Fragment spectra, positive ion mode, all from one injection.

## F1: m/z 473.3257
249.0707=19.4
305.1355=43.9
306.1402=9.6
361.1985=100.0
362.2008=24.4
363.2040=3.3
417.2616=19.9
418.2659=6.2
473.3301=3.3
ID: Mass differences fit C4H8 to 417.2616. Formula: undetermined. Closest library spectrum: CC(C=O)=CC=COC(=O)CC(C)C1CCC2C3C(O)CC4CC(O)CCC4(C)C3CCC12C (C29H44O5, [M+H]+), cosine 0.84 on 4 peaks; too weak to name it. Observed at 558 s.

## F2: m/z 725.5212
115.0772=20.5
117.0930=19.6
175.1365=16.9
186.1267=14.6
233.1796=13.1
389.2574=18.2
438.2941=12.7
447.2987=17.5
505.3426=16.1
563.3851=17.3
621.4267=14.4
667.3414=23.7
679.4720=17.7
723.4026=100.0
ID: Small ions: 117.0930 C6H13O2+, 115.0772 C6H11O2+. Formula: undetermined. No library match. Observed at 560 s.

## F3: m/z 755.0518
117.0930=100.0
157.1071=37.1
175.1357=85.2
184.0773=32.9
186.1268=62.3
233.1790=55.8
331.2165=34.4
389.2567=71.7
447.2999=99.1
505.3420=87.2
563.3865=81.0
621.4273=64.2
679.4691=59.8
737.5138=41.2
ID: Small ions: 117.0930 C6H13O2+. Formula: undetermined. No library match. Observed at 564 s.

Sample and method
Species: Homo sapiens
Instrument: maXis
Preparation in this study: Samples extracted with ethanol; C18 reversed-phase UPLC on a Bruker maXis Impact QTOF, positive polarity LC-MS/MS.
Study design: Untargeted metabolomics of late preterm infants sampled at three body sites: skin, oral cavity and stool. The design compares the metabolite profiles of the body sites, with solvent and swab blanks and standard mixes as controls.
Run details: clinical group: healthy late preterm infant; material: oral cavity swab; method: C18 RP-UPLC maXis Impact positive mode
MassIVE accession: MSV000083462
